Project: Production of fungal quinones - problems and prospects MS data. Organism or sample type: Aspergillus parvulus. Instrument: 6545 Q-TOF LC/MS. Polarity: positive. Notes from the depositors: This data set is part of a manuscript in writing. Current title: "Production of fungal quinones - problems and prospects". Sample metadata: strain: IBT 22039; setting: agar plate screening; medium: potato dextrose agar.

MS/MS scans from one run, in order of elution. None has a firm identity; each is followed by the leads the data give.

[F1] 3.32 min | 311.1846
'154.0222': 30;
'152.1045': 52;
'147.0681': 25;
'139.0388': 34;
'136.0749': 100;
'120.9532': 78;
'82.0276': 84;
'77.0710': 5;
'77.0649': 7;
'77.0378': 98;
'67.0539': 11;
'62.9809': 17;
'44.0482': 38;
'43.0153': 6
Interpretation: Composition C15H28NaO5+; not identified further. Another ion of the same compound would help confirm this. Some main peaks are unassigned, so the spectrum may be mixed.

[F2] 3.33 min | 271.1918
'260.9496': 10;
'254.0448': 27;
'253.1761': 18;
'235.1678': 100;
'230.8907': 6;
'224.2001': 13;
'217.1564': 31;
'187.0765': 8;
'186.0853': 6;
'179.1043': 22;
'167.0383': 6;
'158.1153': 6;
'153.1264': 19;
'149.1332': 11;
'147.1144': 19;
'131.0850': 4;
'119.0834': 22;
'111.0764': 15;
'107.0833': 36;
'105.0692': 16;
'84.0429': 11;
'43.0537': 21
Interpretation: Composition C15H27O4+; not identified further.

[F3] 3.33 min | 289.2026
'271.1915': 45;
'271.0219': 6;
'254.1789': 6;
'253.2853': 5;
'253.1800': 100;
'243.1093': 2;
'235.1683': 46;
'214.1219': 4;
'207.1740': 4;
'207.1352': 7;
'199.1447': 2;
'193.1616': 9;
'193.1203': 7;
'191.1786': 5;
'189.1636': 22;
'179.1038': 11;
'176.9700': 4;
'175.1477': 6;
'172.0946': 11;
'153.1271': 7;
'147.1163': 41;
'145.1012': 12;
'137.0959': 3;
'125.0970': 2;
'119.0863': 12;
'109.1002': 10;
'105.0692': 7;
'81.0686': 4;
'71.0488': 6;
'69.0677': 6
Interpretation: Composition C15H29O5+; not identified further.

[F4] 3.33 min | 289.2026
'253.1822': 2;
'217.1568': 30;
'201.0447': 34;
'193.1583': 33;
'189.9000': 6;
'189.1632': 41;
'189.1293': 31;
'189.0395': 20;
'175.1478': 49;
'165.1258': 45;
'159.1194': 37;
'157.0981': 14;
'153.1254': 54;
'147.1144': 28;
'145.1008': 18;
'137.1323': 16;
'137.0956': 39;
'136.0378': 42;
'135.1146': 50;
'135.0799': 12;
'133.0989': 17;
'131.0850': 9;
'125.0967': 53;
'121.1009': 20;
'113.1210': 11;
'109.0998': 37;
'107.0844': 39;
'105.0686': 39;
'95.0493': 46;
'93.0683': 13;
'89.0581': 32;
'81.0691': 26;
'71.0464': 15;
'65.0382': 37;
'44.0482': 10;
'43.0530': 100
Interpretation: Best ion formula, uncertain: C15H29O5+. Confidence 0.53.
Peak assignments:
  43.0530 = C3H7+
  65.0382 = C5H5+
  81.0691 = C6H9+
  89.0581 = C4H9O2+
  93.0683 = C7H9+
  95.0493 = C6H7O+
  105.0686 = C8H9+
  107.0844 = C8H11+
  109.0998 = C8H13+
  121.1009 = C9H13+
  131.0850 = C10H11+
  135.0799 = C9H11O+
  137.0956 = C9H13O+
  137.1323 = C10H17+
  145.1008 = C11H13+
  153.1254 = C10H17O+
  175.1478 = C13H19+
  189.1632 = C14H21+
  193.1583 = C13H21O+ (C2H8O4 lost)
  217.1568 = C15H21O+ (H8O4 lost)

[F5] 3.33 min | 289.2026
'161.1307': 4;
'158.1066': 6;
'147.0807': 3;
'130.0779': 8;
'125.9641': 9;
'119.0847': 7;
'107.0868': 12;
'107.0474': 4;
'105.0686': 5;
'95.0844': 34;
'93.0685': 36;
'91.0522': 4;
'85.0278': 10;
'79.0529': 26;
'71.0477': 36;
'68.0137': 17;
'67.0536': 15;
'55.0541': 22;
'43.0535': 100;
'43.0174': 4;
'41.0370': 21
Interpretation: Best ion formula, uncertain: C15H29O5+. Confidence 0.60.
Peak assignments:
  43.0535 = C3H7+
  55.0541 = C4H7+
  67.0536 = C5H7+
  71.0477 = C4H7O+
  79.0529 = C6H7+
  85.0278 = C4H5O2+
  93.0685 = C7H9+
  95.0844 = C7H11+
  105.0686 = C8H9+
  107.0474 = C7H7O+
  119.0847 = C9H11+
  161.1307 = C12H17+

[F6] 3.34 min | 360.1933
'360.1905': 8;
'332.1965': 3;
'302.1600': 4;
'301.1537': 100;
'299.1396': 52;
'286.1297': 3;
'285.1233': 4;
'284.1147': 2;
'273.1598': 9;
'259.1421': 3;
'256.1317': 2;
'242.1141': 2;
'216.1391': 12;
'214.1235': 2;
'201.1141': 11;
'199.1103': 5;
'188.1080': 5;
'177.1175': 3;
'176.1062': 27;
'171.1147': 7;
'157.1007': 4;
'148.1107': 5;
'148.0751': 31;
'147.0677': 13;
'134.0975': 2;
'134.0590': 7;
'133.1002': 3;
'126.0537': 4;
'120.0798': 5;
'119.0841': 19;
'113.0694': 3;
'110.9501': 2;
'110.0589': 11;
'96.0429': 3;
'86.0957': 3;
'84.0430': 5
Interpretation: Best ion formula, uncertain: C19H26N3O4+. This scan alone may not settle the call. Confidence 0.65.
Peak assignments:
  84.0430 = C4H6NO+
  110.0589 = C6H8NO+
  119.0841 = C9H11+
  120.0798 = C8H10N+
  126.0537 = C6H8NO2+
  134.0590 = C8H8NO+
  147.0677 = C9H9NO+•
  148.0751 = C9H10NO+
  148.1107 = C10H14N+
  157.1007 = C12H13+
  171.1147 = C13H15+
  176.1062 = C11H14NO+
  199.1103 = C14H15O+
  201.1141 = C13H15NO+•
  301.1537 = C17H21N2O3+ (C2H5NO lost)
  360.1905 = C19H26N3O4+ precursor

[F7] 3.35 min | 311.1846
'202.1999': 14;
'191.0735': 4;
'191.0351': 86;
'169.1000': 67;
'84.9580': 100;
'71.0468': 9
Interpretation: Composition C15H28NaO5+; not identified further. Another ion of the same compound would help confirm this. Some main peaks are unassigned, so the spectrum may be mixed.

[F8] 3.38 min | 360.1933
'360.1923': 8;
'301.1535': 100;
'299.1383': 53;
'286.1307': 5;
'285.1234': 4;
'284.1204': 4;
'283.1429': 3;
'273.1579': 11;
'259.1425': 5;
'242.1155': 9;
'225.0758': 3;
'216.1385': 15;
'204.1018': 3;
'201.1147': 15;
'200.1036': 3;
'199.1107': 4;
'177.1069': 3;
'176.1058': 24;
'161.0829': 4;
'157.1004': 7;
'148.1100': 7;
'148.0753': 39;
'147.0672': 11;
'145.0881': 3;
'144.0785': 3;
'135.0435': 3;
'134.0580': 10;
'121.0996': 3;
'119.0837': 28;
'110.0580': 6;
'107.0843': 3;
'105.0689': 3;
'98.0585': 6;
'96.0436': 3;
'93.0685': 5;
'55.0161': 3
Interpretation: Best ion formula, uncertain: C19H26N3O4+. This scan alone may not settle the call. Confidence 0.76.
Peak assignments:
  93.0685 = C7H9+
  98.0585 = C5H8NO+
  119.0837 = C9H11+
  147.0672 = C9H9NO+•
  148.0753 = C9H10NO+
  148.1100 = C10H14N+
  157.1004 = C12H13+
  176.1058 = C11H14NO+
  242.1155 = C15H16NO2+
  259.1425 = C15H19N2O2+
  273.1579 = C16H21N2O2+ (C3H5NO2 lost)
  299.1383 = C17H19N2O3+ (C2H7NO lost)
  301.1535 = C17H21N2O3+ (C2H5NO lost)
  360.1923 = C19H26N3O4+ precursor

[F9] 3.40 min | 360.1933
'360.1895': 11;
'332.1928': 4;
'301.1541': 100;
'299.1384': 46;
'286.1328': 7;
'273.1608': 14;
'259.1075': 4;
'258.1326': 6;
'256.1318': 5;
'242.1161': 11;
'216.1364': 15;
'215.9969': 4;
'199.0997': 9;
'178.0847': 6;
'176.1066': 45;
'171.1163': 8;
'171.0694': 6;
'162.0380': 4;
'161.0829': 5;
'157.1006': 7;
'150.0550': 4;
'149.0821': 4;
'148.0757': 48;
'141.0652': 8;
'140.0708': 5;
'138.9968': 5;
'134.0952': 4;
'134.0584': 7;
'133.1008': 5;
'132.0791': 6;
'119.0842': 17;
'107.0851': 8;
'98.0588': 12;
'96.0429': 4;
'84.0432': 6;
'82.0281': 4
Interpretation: Best ion formula, uncertain: C19H26N3O4+. This scan alone may not settle the call. Confidence 0.76.
Peak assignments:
  82.0281 = C4H4NO+
  84.0432 = C4H6NO+
  96.0429 = C5H6NO+
  98.0588 = C5H8NO+
  107.0851 = C8H11+
  119.0842 = C9H11+
  132.0791 = C9H10N+
  133.1008 = C10H13+
  134.0584 = C8H8NO+
  134.0952 = C9H12N+
  141.0652 = C6H9N2O2+
  157.1006 = C12H13+
  171.1163 = C13H15+
  176.1066 = C11H14NO+
  178.0847 = C10H12NO2+
  216.1364 = C14H18NO+
  242.1161 = C15H16NO2+
  256.1318 = C16H18NO2+
  299.1384 = C17H19N2O3+ (C2H7NO lost)
  301.1541 = C17H21N2O3+ (C2H5NO lost)
  332.1928 = C18H26N3O3+ (CO lost)
  360.1895 = C19H26N3O4+ precursor

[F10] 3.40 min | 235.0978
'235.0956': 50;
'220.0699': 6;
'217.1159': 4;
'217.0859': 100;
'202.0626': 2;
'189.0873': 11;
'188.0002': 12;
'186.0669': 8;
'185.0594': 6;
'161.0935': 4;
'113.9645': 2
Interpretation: Composition C13H15O4+; not identified further. This scan alone may not settle the call.

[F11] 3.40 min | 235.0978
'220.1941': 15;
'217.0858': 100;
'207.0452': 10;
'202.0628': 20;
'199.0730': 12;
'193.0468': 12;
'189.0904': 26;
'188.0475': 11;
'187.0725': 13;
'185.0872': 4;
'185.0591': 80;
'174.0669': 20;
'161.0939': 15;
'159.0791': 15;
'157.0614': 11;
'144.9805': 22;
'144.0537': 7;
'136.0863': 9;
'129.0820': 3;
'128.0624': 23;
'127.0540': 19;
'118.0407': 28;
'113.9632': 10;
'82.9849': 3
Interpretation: Composition C13H15O4+; not identified further. This scan alone may not settle the call.

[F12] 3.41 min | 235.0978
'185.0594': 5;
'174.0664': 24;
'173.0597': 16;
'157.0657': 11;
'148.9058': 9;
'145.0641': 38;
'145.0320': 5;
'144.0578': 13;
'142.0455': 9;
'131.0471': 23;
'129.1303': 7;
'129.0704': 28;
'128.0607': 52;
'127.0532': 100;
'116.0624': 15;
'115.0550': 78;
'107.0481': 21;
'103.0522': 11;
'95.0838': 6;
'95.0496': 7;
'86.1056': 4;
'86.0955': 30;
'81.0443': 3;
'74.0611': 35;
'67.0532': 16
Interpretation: Low-mass fragments fit 127.0532 C10H7+, 67.0532 C5H7+.

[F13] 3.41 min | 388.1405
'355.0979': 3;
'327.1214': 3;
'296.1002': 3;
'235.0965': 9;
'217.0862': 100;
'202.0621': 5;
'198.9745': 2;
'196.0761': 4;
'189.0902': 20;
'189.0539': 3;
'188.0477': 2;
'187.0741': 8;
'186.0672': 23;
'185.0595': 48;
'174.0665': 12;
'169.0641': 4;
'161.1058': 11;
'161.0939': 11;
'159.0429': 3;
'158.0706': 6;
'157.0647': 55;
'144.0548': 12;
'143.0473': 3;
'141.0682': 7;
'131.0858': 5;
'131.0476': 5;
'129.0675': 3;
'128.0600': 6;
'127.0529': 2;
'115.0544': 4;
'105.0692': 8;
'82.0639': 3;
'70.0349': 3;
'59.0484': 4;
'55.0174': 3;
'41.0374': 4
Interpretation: Low-mass fragments fit 161.1058 C10H13N2+, 141.0682 C11H9+, 105.0692 C8H9+.

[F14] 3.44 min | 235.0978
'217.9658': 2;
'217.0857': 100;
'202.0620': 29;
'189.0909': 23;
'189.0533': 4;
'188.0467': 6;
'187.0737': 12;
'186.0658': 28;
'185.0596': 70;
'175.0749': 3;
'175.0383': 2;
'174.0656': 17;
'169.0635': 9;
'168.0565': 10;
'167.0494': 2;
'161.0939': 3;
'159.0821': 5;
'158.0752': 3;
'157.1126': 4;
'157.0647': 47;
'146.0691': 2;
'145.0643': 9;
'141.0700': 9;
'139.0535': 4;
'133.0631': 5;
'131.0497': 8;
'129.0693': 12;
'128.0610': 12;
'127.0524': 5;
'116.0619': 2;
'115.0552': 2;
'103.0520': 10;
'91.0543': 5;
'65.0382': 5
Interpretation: Composition C13H15O4+; not identified further. This scan alone may not settle the call.

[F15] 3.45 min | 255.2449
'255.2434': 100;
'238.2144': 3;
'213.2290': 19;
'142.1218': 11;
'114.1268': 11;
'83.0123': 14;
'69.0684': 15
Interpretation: Precursor loses NH3 to 238.2144.

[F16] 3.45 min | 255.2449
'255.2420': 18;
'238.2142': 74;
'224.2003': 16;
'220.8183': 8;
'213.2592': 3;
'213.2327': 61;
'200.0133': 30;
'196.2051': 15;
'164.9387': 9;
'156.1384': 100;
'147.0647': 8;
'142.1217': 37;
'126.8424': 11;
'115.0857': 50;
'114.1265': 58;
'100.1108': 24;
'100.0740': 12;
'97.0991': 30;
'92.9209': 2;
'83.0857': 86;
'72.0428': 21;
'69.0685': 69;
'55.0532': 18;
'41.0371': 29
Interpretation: C15H31N2O+; most likely C15H30N2O as [M+H]+. No structure assigned. This scan alone may not settle the call. Confidence 0.74.
Peak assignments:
  55.0532 = C4H7+
  69.0685 = C5H9+
  83.0857 = C6H11+
  100.0740 = C5H10NO+
  100.1108 = C6H14N+
  114.1265 = C7H16N+
  115.0857 = C5H11N2O+
  142.1217 = C8H16NO+
  196.2051 = C13H26N+ (C2H5NO lost)
  224.2003 = C14H26NO+ (CH5N lost)
  238.2142 = C15H28NO+ (NH3 lost)
  255.2420 = C15H31N2O+ precursor
